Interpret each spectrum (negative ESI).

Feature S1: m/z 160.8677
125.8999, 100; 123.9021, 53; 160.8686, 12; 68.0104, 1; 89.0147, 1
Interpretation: Reads as inorganic or metal-containing ion. RT = 222 s

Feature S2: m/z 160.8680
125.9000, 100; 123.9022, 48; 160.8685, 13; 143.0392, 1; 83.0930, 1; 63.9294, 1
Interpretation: Reads as inorganic or metal-containing ion. RT = 254 s

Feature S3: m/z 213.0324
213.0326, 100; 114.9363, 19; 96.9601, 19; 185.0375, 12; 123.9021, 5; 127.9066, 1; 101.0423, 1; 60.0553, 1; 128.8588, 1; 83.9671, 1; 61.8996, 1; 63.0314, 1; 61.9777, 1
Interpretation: Likely copper adduct ion: CuC8H15ONa-. RT = 168 s

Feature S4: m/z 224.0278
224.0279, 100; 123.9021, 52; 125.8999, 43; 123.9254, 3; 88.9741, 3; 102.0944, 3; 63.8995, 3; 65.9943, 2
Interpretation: Reads as inorganic or metal-containing ion. RT = 220 s

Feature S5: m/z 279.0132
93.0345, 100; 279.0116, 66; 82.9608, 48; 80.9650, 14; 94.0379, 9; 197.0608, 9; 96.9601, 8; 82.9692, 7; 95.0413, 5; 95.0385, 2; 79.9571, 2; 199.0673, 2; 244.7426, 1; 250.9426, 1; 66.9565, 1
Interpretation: Tentative composition C13H9O5S-. The selected precursor is its M+2 isotope peak. RT = 156 s

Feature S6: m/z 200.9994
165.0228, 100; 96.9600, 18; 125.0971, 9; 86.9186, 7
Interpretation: Ion C5H10ClO4S-, likely [M+Cl]- of C5H10O4S; structure open. Likely class: Organic sulfuric acids and derivatives. Another ion of the same compound would help confirm this. RT = 158 s

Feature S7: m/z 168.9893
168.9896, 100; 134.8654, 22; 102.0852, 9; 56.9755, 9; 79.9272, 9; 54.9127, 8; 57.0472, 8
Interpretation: Reads as inorganic or metal-containing ion. RT = 52 s

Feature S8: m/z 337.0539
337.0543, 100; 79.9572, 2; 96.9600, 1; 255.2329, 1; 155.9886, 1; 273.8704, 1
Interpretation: Tentative composition C19H13O4S-. RT = 143 s.
Structure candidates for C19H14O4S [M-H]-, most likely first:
benzo[a]anthracen-7-ylmethyl hydrogen sulfate, O=S(=O)(O)OCc1c2ccccc2cc2c1ccc1ccccc12 (0.42)
chrysen-5-ylmethyl hydrogen sulfate, O=S(=O)(O)OCc1cc2ccccc2c2ccc3ccccc3c12 (0.08)
none of these (0.50)

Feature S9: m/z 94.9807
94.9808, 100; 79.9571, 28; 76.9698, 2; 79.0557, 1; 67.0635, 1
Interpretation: [M-H]- of CH4O3S; best candidate, uncertain: Methanesulfonic acid, CS(=O)(=O)O. RT = 125 s.
Structure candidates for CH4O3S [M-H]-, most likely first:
Methanesulfonic acid, CS(=O)(=O)O (0.51)
methanesulfinoperoxoic acid, CS(=O)OO (0.13)
C=S(=O)(O)O (0.03)
none of these (0.33)

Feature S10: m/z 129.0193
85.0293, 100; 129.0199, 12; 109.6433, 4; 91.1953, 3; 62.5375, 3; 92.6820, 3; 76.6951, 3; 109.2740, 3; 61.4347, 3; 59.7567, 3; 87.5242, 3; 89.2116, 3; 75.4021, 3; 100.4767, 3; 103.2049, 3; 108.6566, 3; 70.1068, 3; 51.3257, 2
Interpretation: Ion C5H5O4-, likely [M-H]- of C5H6O4; structure open. A better scan would help confirm this. RT = 242 s.
Structure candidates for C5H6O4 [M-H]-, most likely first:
Itaconic acid, C=C(CC(=O)O)C(=O)O (0.30)
none of these (0.70)

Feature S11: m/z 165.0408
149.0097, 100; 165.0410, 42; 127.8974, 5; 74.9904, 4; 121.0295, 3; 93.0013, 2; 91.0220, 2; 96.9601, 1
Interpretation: Candidate ion formulas, none certain: C6H13OS2- (score 0.33, explains 67%). RT = 227 s

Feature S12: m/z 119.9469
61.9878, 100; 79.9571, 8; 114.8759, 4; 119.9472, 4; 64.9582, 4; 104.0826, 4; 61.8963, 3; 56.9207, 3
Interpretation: Reads as inorganic or metal-containing ion. RT = 113 s

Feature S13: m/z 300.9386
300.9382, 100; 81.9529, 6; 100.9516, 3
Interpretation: Reads as inorganic or metal-containing ion. RT = 127 s

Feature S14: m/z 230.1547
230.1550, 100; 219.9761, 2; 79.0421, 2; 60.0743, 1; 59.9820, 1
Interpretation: Tentative composition C15H20NO-. RT = 225 s

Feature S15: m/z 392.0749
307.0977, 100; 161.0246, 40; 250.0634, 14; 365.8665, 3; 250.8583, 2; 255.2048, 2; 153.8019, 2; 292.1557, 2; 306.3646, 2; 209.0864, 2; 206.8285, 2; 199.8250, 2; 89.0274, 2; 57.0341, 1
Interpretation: Candidate ion formulas, none certain: C17H18N3O4S2- (score 0.37, explains 68%). RT = 195 s

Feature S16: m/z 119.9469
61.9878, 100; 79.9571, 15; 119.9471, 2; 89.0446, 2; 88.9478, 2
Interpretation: Reads as inorganic or metal-containing ion. RT = 30 s

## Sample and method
Organism: Mus musculus
MS platform: Thermo Exactive Plus Orbitrap
Study design: Mouse bone marrow-derived macrophages were stimulated with LPS, cystine starvation, or both to study a lytic cell death driven by innate immune signaling and metabolic disruption. Polar metabolites were profiled by untargeted HILIC LC-MS in positive and negative modes.
Sample: time: 9 h; treatment: LPS; method: HILIC, negative mode; genotype: wild type; material: bone marrow-derived macrophages
Title: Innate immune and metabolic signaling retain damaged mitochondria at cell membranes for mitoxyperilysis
